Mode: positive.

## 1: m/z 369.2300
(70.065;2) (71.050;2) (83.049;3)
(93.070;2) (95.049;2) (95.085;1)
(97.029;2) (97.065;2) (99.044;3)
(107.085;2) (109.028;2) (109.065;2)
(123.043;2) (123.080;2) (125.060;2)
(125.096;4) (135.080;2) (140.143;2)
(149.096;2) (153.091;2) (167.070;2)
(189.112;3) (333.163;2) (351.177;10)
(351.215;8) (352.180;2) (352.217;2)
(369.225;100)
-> Low-mass fragments fit 140.143 C9H18N+, 107.085 C8H11+, 97.029 C5H5O2+, 95.085 C7H11+, 93.070 C7H9+, 83.049 C5H7O+, 71.050 C4H7O+, 70.065 C4H8N+. Elutes at 1.9 min.

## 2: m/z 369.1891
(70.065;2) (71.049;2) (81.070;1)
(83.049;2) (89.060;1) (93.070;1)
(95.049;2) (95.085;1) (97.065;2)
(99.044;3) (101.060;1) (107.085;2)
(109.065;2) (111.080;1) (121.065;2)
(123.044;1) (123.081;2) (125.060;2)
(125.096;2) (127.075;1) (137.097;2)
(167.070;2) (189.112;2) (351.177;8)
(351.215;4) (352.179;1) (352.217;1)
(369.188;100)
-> Neutral losses: H2O to 351.177. Low-mass fragments fit 137.097 C9H13O+, 109.065 C7H9O+, 107.085 C8H11+, 95.085 C7H11+, 93.070 C7H9+, 89.060 C4H9O2+, 83.049 C5H7O+, 81.070 C6H9+, 71.049 C4H7O+, 70.065 C4H8N+. Elutes at 1.9 min.

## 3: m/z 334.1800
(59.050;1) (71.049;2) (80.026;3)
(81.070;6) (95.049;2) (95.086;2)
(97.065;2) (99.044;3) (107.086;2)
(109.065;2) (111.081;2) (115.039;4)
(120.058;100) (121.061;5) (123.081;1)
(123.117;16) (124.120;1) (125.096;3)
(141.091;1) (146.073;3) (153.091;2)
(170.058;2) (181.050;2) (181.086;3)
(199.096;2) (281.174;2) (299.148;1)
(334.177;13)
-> Tentative composition C16H29ClNO4+. A better scan would help confirm this. Elutes at 2.0 min.
Assigned peaks: 81.070: C6H9+; 115.039: C5H7O3+; 120.058: C5H11ClN+; 123.117: C9H15+; 334.177: precursor

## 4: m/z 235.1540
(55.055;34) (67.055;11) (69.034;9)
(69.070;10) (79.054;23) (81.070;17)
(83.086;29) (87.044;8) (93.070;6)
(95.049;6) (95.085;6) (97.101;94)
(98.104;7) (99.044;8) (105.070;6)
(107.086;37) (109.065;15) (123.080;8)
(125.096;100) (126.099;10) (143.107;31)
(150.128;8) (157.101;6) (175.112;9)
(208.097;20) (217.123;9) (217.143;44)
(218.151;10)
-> A weak lead: MG 8:0;O, C11H22O5, [M+H]+. Elutes at 2.0 min.
Assigned peaks: 55.055: C4H7+ (loss of C7H16O5); 67.055: C5H7+ (loss of C6H16O5); 69.034: C4H5O+ (loss of C7H18O4); 69.070: C5H9+ (loss of C6H14O5); 79.054: C6H7+ (loss of C5H16O5); 81.070: C6H9+ (loss of C5H14O5); 83.086: C6H11+ (loss of C5H12O5); 87.044: C4H7O2+ (loss of C7H16O3); 93.070: C7H9+ (loss of C4H14O5); 95.049: C6H7O+ (loss of C5H16O4); 95.085: C7H11+ (loss of C4H12O5); 97.101: C7H13+ (loss of C4H10O5); 99.044: C5H7O2+ (loss of C6H16O3); 105.070: C8H9+ (loss of C3H14O5); 107.086: C8H11+ (loss of C3H12O5); 109.065: C7H9O+ (loss of C4H14O4); 143.107: C8H15O2+ (loss of C3H8O3); 217.143: C11H21O4+ (loss of H2O)

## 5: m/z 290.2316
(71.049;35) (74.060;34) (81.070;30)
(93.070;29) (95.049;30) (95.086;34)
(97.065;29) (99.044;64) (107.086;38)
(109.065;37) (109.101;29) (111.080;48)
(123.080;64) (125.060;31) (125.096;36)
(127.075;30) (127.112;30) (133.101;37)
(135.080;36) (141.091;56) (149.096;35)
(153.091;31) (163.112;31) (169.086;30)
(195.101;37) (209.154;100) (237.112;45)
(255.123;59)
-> Tentative composition C15H32NO4+. Elutes at 2.0 min.
Assigned peaks: 71.049: C4H7O+; 81.070: C6H9+; 93.070: C7H9+ (loss of C8H23NO4); 95.049: C6H7O+ (loss of C9H25NO3); 95.086: C7H11+ (loss of C8H21NO4); 97.065: C6H9O+ (loss of C9H23NO3); 99.044: C5H7O2+ (loss of C10H25NO2); 107.086: C8H11+ (loss of C7H21NO4); 109.065: C7H9O+ (loss of C8H23NO3); 109.101: C8H13+ (loss of C7H19NO4); 111.080: C7H11O+ (loss of C8H21NO3); 125.060: C7H9O2+ (loss of C8H23NO2); 127.075: C7H11O2+ (loss of C8H21NO2); 127.112: C8H15O+ (loss of C7H17NO3); 141.091: C8H13O2+ (loss of C7H19NO2); 153.091: C9H13O2+ (loss of C6H19NO2); 209.154: C13H21O2+ (loss of C2H11NO2)

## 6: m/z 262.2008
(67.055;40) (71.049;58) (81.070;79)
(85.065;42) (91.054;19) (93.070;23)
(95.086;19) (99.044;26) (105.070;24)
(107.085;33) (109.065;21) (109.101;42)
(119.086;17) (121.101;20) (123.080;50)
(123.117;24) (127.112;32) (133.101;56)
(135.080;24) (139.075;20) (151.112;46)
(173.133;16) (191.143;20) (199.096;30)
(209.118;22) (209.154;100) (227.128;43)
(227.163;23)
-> Likely formula C13H24O4 ([M+NH4]+, ion C13H28NO4+). Elutes at 2.0 min.
Assigned peaks: 67.055: C5H7+ (loss of C8H21NO4); 71.049: C4H7O+ (loss of C9H21NO3); 81.070: C6H9+ (loss of C7H19NO4); 85.065: C5H9O+ (loss of C8H19NO3); 91.054: C7H7+ (loss of C6H21NO4); 93.070: C7H9+ (loss of C6H19NO4); 95.086: C7H11+ (loss of C6H17NO4); 99.044: C5H7O2+ (loss of C8H21NO2); 105.070: C8H9+ (loss of C5H19NO4); 107.085: C8H11+ (loss of C5H17NO4); 109.065: C7H9O+ (loss of C6H19NO3); 109.101: C8H13+ (loss of C5H15NO4); 119.086: C9H11+ (loss of C4H17NO4); 123.117: C9H15+ (loss of C4H13NO4); 127.112: C8H15O+ (loss of C5H13NO3); 139.075: C8H11O2+ (loss of C5H17NO2); 151.112: C10H15O+ (loss of C3H13NO3); 173.133: C13H17+ (loss of H11NO4); 191.143: C13H19O+ (loss of H9NO3); 209.154: C13H21O2+ (loss of 2 H2O + NH3); 227.163: C13H23O3+ (loss of H2O + NH3)

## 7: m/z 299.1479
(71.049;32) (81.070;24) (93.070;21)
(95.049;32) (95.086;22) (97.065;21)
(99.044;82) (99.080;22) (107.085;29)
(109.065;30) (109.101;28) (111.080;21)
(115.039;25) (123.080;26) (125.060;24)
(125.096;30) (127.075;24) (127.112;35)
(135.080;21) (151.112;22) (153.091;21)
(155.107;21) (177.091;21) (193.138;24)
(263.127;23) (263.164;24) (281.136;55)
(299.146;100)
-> Neutral losses: H2O to 281.136, 2 H2O to 263.127, C6H10O4 to 153.091. Low-mass fragments fit 115.039 C5H7O3+, 109.101 C8H13+, 107.085 C8H11+, 95.086 C7H11+, 93.070 C7H9+, 81.070 C6H9+, 71.049 C4H7O+. Elutes at 2.0 min.

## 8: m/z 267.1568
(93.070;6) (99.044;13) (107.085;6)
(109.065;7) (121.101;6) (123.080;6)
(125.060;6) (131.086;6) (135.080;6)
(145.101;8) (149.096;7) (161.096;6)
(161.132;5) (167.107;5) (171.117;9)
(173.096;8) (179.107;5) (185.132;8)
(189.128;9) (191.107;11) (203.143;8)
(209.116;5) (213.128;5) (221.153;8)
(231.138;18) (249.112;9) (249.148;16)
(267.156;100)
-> Tentative composition C13H24NaO4+. A better scan would help confirm this. Elutes at 2.0 min.
Assigned peaks: 93.070: C7H9+ (loss of C6H15NaO4); 99.044: C5H7O2+ (loss of C8H17NaO2); 107.085: C8H11+ (loss of C5H13NaO4); 109.065: C7H9O+ (loss of C6H15NaO3); 125.060: C7H9O2+ (loss of C6H15NaO2); 131.086: C10H11+ (loss of C3H13NaO4); 145.101: C11H13+ (loss of C2H11NaO4); 161.096: C11H13O+ (loss of C2H11NaO3); 161.132: C12H17+ (loss of CH7NaO4); 167.107: C10H15O2+ (loss of C3H9NaO2); 171.117: C13H15+ (loss of H9NaO4); 179.107: C11H15O2+ (loss of C2H9NaO2); 189.128: C13H17O+ (loss of H7NaO3); 209.116: C10H18NaO3+ (loss of C3H6O); 267.156: precursor

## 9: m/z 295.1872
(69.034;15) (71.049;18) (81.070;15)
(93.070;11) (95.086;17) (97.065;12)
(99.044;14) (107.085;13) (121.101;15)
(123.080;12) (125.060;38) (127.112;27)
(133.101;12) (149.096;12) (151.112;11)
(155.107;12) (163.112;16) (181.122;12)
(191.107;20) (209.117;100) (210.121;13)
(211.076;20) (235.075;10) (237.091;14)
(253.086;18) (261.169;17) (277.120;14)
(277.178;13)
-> Low-mass fragments fit 95.086 C7H11+, 93.070 C7H9+, 81.070 C6H9+, 71.049 C4H7O+, 69.034 C4H5O+. Tentative formulas, best first: C12H27N2O6+ 0.42. Elutes at 2.0 min.

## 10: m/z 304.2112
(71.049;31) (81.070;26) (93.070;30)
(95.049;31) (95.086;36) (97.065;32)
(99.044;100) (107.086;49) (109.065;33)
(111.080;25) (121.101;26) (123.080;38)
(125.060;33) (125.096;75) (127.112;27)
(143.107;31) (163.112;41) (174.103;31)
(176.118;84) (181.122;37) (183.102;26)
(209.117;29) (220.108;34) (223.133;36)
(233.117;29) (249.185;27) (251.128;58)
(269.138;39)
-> Likely formula C15H26O5 ([M+NH4]+, ion C15H30NO5+). Another ion of the same compound would help confirm this. Elutes at 2.0 min.
Assigned peaks: 71.049: C4H7O+; 81.070: C6H9+; 93.070: C7H9+; 95.049: C6H7O+; 95.086: C7H11+; 97.065: C6H9O+; 99.044: C5H7O2+; 107.086: C8H11+ (loss of C7H19NO5); 109.065: C7H9O+ (loss of C8H21NO4); 111.080: C7H11O+ (loss of C8H19NO4); 125.060: C7H9O2+ (loss of C8H21NO3); 127.112: C8H15O+ (loss of C7H15NO4); 143.107: C8H15O2+ (loss of C7H15NO3); 163.112: C11H15O+ (loss of C4H15NO4); 209.117: C12H17O3+ (loss of C3H13NO2); 223.133: C13H19O3+ (loss of C2H11NO2)

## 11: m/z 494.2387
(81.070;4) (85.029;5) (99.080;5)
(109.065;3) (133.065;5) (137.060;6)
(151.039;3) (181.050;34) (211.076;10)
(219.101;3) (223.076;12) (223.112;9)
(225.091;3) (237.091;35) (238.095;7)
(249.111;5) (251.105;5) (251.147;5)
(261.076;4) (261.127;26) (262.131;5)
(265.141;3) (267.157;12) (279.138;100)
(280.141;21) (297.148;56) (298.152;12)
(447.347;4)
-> Likely formula C25H32O9 ([M+NH4]+, ion C25H36NO9+). Elutes at 2.0 min.
Assigned peaks: 85.029: C4H5O2+; 99.080: C6H11O+; 133.065: C9H9O+; 137.060: C8H9O2+; 181.050: C9H9O4+; 211.076: C14H11O2+; 223.076: C15H11O2+; 223.112: C16H15O+; 237.091: C16H13O2+; 261.076: C14H13O5+; 261.127: C19H17O+; 297.148: C19H21O3+ (loss of C6H15NO6)

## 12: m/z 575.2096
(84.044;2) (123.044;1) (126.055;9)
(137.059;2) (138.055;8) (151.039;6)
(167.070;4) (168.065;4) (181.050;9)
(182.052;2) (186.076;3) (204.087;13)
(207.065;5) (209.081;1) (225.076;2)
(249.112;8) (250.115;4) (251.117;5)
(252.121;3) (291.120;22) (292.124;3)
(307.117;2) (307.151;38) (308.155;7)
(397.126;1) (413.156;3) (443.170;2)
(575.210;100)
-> [M+Na]+ of C27H36O12; a weak lead is Lyoniside, COc1cc(C2c3c(cc(OC)c(O)c3OC)CC(CO)C2COC2OCC(O)C(O)C2O)cc(OC)c1O or something close to it. Elutes at 2.1 min.
Assigned peaks: 137.059: C8H9O2+; 151.039: C8H7O3+; 167.070: C9H11O3+; 181.050: C9H9O4+; 207.065: C11H11O4+; 225.076: C11H13O5+; 249.112: C14H17O4+; 291.120: C14H20NaO5+; 307.117: C16H19O6+; 307.151: C15H24NaO5+; 413.156: C21H26NaO7+ (loss of C6H10O5); 575.210: precursor
Ranked candidates for C27H36O12 [M+Na]+: 18% Lyoniside, COc1cc(C2c3c(cc(OC)c(O)c3OC)CC(CO)C2COC2OCC(O)C(O)C2O)cc(OC)c1O; 5% COc1cc(C2c3c(cc(OC)c(OC4OCC(O)C(O)C4O)c3OC)CC(CO)C2CO)cc(OC)c1O; 77% something else

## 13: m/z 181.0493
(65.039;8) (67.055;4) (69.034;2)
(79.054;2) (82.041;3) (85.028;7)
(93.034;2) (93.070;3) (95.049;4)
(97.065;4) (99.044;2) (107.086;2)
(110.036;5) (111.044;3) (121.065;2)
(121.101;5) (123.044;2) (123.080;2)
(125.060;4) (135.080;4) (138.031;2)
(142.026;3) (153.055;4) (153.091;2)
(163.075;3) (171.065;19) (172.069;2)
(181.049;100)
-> Ion formula C9H9O4+; adduct and structure open. May be an in-source fragment. Elutes at 2.1 min.
Assigned peaks: 65.039: C5H5+ (loss of C4H4O4); 67.055: C5H7+ (loss of C4H2O4); 69.034: C4H5O+ (loss of C5H4O3); 79.054: C6H7+ (loss of C3H2O4); 85.028: C4H5O2+ (loss of C5H4O2); 93.034: C6H5O+ (loss of C3H4O3); 93.070: C7H9+ (loss of C2O4); 95.049: C6H7O+ (loss of C3H2O3); 97.065: C6H9O+ (loss of C3O3); 99.044: C5H7O2+ (loss of C4H2O2); 110.036: C6H6O2+•; 111.044: C6H7O2+ (loss of C3H2O2); 123.044: C7H7O2+ (loss of C2H2O2); 125.060: C7H9O2+ (loss of C2O2); 138.031: C7H6O3+•; 142.026: C6H6O4+•; 153.055: C8H9O3+ (loss of CO); 181.049: precursor

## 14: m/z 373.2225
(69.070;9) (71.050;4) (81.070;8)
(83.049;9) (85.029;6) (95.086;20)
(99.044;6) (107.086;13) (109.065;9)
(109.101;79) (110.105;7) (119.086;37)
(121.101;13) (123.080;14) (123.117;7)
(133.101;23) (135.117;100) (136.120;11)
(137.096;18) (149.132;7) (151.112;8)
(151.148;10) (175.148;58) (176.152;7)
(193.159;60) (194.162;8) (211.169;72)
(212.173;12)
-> Likely formula C19H32O7 ([M+H]+, ion C19H33O7+). Class: Fatty Acyls. Elutes at 2.1 min.
Assigned peaks: 69.070: C5H9+; 71.050: C4H7O+; 81.070: C6H9+; 83.049: C5H7O+; 85.029: C4H5O2+; 95.086: C7H11+; 99.044: C5H7O2+; 107.086: C8H11+; 109.065: C7H9O+; 109.101: C8H13+; 119.086: C9H11+; 123.117: C9H15+; 135.117: C10H15+; 137.096: C9H13O+; 149.132: C11H17+; 151.112: C10H15O+; 151.148: C11H19+; 175.148: C13H19+ (loss of C6H14O7); 193.159: C13H21O+ (loss of C6H12O6); 211.169: C13H23O2+ (loss of C6H10O5)
Ranked candidates for C19H32O7 [M+H]+: 12% CC1=CC(=O)CC(C)(C)C1CCC(C)OC1OC(CO)C(O)C(O)C1O; 88% something else

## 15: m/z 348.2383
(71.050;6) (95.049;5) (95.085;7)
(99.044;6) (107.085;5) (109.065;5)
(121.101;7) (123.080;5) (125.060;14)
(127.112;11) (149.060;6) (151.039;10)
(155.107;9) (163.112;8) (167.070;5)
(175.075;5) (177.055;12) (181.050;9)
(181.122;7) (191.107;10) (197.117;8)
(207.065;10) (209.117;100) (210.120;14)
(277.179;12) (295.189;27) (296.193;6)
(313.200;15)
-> Likely formula C17H30O6 ([M+NH4]+, ion C17H34NO6+). Much of the strong signal is not assigned to this ion. Elutes at 2.1 min.

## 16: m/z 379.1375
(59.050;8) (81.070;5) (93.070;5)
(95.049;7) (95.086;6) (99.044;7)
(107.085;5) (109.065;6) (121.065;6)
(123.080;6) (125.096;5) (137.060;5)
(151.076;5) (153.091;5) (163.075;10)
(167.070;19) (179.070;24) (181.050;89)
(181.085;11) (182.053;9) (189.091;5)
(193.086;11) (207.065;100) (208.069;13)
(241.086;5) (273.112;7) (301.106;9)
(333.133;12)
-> Tentative composition C19H23O8+. Elutes at 2.1 min.
Assigned peaks: 59.050: C3H7O+; 81.070: C6H9+; 93.070: C7H9+; 95.049: C6H7O+; 95.086: C7H11+; 99.044: C5H7O2+; 107.085: C8H11+; 109.065: C7H9O+; 121.065: C8H9O+; 137.060: C8H9O2+; 151.076: C9H11O2+; 153.091: C9H13O2+; 163.075: C10H11O2+; 167.070: C9H11O3+; 179.070: C10H11O3+; 181.050: C9H9O4+ (loss of C10H14O4); 189.091: C12H13O2+ (loss of C7H10O6); 193.086: C11H13O3+ (loss of C8H10O5); 207.065: C11H11O4+ (loss of C8H12O4); 241.086: C15H13O3+ (loss of C4H10O5); 273.112: C16H17O4+ (loss of C3H6O4); 301.106: C17H17O5+ (loss of C2H6O3); 333.133: C18H21O6+ (loss of CH2O2)

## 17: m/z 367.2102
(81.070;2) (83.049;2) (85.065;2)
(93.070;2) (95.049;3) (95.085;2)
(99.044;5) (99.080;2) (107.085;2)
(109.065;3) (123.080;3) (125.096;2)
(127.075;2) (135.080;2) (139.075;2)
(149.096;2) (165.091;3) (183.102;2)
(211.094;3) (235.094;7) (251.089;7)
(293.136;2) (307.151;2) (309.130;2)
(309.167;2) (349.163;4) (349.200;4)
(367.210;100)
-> Likely formula C20H30O6 ([M+H]+, ion C20H31O6+). A better scan would help confirm this. Elutes at 2.1 min.
Assigned peaks: 81.070: C6H9+; 83.049: C5H7O+; 85.065: C5H9O+; 93.070: C7H9+; 95.049: C6H7O+; 95.085: C7H11+; 99.044: C5H7O2+; 99.080: C6H11O+; 107.085: C8H11+; 109.065: C7H9O+; 127.075: C7H11O2+; 139.075: C8H11O2+; 165.091: C10H13O2+; 183.102: C10H15O3+ (loss of C10H16O3); 349.200: C20H29O5+ (loss of H2O); 367.210: precursor

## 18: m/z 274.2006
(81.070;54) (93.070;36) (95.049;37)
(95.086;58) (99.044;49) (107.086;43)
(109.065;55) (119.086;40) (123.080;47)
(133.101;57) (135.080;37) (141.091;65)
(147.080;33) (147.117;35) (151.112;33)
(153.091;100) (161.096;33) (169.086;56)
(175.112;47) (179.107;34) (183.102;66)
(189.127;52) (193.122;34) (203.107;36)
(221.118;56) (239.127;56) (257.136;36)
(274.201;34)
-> Tentative composition C14H28NO4+. A better scan would help confirm this. Elutes at 2.1 min.
Assigned peaks: 81.070: C6H9+ (loss of C8H19NO4); 93.070: C7H9+ (loss of C7H19NO4); 95.049: C6H7O+ (loss of C8H21NO3); 95.086: C7H11+ (loss of C7H17NO4); 99.044: C5H7O2+ (loss of C9H21NO2); 107.086: C8H11+ (loss of C6H17NO4); 109.065: C7H9O+ (loss of C7H19NO3); 119.086: C9H11+ (loss of C5H17NO4); 141.091: C8H13O2+ (loss of C6H15NO2); 147.080: C10H11O+ (loss of C4H17NO3); 147.117: C11H15+ (loss of C3H13NO4); 161.096: C11H13O+ (loss of C3H15NO3); 175.112: C12H15O+ (loss of C2H13NO3); 179.107: C11H15O2+ (loss of C3H13NO2); 189.127: C13H17O+ (loss of CH11NO3); 193.122: C12H17O2+ (loss of C2H11NO2); 274.201: precursor

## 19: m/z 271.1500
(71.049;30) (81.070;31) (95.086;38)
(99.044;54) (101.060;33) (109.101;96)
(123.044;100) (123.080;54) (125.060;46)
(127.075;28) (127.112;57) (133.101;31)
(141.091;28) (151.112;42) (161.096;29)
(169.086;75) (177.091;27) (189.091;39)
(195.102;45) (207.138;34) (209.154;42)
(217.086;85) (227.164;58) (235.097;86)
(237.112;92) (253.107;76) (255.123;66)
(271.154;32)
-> Tentative composition C12H24NaO5+. A better scan would help confirm this. Elutes at 2.1 min.
Assigned peaks: 71.049: C4H7O+; 81.070: C6H9+ (loss of C6H15NaO5); 95.086: C7H11+ (loss of C5H13NaO5); 99.044: C5H7O2+ (loss of C7H17NaO3); 101.060: C5H9O2+ (loss of C7H15NaO3); 109.101: C8H13+ (loss of C4H11NaO5); 123.044: C7H7O2+ (loss of C5H17NaO3); 125.060: C7H9O2+ (loss of C5H15NaO3); 127.075: C7H11O2+ (loss of C5H13NaO3); 127.112: C8H15O+ (loss of C4H9NaO4); 141.091: C8H13O2+ (loss of C4H11NaO3); 151.112: C10H15O+ (loss of C2H9NaO4); 161.096: C11H13O+ (loss of CH11NaO4); 169.086: C9H13O3+ (loss of C3H11NaO2); 271.154: precursor

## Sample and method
Source: Homo sapiens
Instrument: Q Exactive
Sample: method: C18 reverse phase, positive ESI, Q Exactive; material: oral cavity swab; time: day 8; extract: ethanol-water (9:1)
Repository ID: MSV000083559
